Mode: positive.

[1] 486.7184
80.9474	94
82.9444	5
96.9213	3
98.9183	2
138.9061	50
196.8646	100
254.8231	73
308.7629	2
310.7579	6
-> Likely inorganic or metal-containing ion. Confidence 0.80. Retention 0.6 min.

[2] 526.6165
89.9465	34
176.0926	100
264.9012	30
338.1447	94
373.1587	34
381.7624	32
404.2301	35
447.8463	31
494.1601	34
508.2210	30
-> Likely inorganic or metal-containing ion. A better scan would help confirm this. Confidence 0.78. Retention 0.6 min.

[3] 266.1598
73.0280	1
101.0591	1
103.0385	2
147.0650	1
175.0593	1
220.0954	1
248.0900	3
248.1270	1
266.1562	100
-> Fragments with one fitting formula: 147.0650 C6H11O4+, 103.0385 C4H7O3+, 101.0591 C5H9O2+, 73.0280 C3H5O2+. No formula scored well. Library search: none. Retention 0.6 min.

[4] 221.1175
161.0598	3	C10H9O2+
161.0957	8	C11H13O+
161.1327	3
165.0542	34	C9H9O3+
175.0752	4	C11H11O2+
175.1112	5	C12H15O+
179.1060	25	C11H15O2+
193.1225	4	C12H17O2+
203.1049	10
221.1151	100	precursor
-> Likely formula C13H16O3 ([M+H]+, ion C13H17O3+). Confidence 0.77. Retention 0.7 min.

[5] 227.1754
100.1116	30	C6H14N+
111.0798	1	C7H11O+
167.0691	1
167.1061	1	C10H15O2+
185.0940	1
199.0738	1
199.1100	2
209.0939	2
209.1644	25	C12H21N2O+
227.1749	100	precursor
-> Likely formula C12H22N2O2 ([M+H]+, ion C12H23N2O2+). Confidence 0.80. Retention 0.8 min.
Possible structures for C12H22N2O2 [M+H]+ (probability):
  1,8-diazacyclotetradecane-2,7-dione, O=C1CCCCC(=O)NCCCCCCN1, p=0.36
  other, p=0.64

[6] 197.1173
107.0850	5	C8H11+
133.1008	5	C10H13+
135.1164	18	C10H15+
137.0595	8	C8H9O2+
137.0959	7	C9H13O+
151.0750	9	C9H11O2+
161.0955	12	C11H13O+
179.0690	5
179.1063	52	C11H15O2+
197.1165	100	precursor
-> Tentatively Loliolide, CC1(C)CC(O)CC2(C)OC(=O)C=C12 (C11H16O3, [M+H]+). Confidence 0.60. Retention 0.8 min.
Possible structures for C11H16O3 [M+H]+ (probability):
  Loliolide, CC1(C)CC(O)CC2(C)OC(=O)C=C12, p=0.60
  other, p=0.40

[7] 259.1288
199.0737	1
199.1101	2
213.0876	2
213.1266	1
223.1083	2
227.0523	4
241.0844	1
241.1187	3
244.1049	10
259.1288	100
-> Composition C11H19N2O5+; not identified further. A better scan would help confirm this. Retention 0.9 min.

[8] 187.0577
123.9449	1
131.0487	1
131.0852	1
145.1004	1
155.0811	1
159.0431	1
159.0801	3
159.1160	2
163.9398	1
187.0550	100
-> Likely inorganic or metal-containing ion. A better scan would help confirm this. Confidence 0.78. Retention 0.9 min.

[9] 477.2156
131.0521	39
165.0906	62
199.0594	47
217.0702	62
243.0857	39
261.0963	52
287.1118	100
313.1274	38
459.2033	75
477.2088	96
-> Losses from the precursor: H2O to 459.2033. Fragments with one fitting formula: 165.0906 C10H13O2+. Formula candidates: C22H37O9S+ 0.26. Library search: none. Retention 0.9 min.

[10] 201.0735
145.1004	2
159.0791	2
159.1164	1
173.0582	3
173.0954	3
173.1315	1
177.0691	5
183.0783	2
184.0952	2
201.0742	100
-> No formula scored well. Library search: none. Retention 0.9 min.

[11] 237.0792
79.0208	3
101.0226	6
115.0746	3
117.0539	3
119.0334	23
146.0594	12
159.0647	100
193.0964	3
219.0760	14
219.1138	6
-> Formula candidates: C9H17O5S+ 0.56. Top candidate: [M+H]+ of C9H16O5S. Under C9H17O5S+: peaks explained: 159.0647 C7H11O4+, 119.0334 C4H7O4+, 101.0226 C4H5O3+. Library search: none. Retention 1.0 min.

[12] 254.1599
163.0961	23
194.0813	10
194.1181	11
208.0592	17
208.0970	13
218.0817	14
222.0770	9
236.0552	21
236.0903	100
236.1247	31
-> Losses from the precursor: C3H9NO2 to 163.0961. Fragments with one fitting formula: 163.0961 C7H15O4+. No formula scored well. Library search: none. Retention 1.1 min.

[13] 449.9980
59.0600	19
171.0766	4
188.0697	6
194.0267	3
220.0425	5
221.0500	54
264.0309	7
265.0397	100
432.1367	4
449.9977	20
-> Fragments with one fitting formula: 59.0600 C2H7N2+. Formula candidates: C18H13ClN3O5S2+ 0.14. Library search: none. Retention 1.1 min.

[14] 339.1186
204.1376	5	C13H18NO+
275.1025	6	C14H15N2O4+
279.0952	5
293.1126	10	C14H17N2O5+
303.0958	9	C15H15N2O5+
321.0687	5
321.1069	31	C15H17N2O6+
321.1438	7
322.0939	6
339.1172	100	precursor
-> Likely formula C15H18N2O7 ([M+H]+, ion C15H19N2O7+). Confidence 0.85. Retention 1.1 min.

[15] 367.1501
188.0701	19	C11H10NO2+
229.0968	31	C13H13N2O2+
230.0806	65	C13H12NO3+
247.1073	39	C13H15N2O3+
258.1117	15	C15H16NO3+
332.1119	32	C17H18NO6+
349.1002	27
349.1384	18	C17H21N2O6+
350.1228	19	C17H20NO7+
367.1489	100	precursor
-> Tentatively Tryptophan 2-C-mannoside, NC(Cc1c(C2OC(CO)C(O)C(O)C2O)[nH]c2ccccc12)C(=O)O (C17H22N2O7, [M+H]+). Confidence 0.60. Retention 1.2 min.
Possible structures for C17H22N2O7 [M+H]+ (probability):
  Tryptophan 2-C-mannoside, NC(Cc1c(C2OC(CO)C(O)C(O)C2O)[nH]c2ccccc12)C(=O)O, p=0.60
  O=C(O)C1Cc2c([nH]c3ccccc23)C(C(O)C(O)C(O)C(O)CO)N1, p=0.10
  1-beta-D-Glucopyranosyl-L-tryptophan, NC(Cc1cn(C2OC(CO)C(O)C(O)C2O)c2ccccc12)C(=O)O, p=0.06
  other, p=0.24

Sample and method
Source given for the study: environmental samples
Acquired on: LTQ Orbitrap Elite
Study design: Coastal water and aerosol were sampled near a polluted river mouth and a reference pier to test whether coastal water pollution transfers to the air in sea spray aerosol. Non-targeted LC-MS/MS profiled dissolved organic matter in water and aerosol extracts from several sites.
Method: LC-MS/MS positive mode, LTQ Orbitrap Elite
Extract: PPL solid-phase extraction
Latitude and longitude as deposited: 32.58 N, 117.13 W
Setting: surf zone
Material: seawater or river water
Site: Imperial Beach
Study: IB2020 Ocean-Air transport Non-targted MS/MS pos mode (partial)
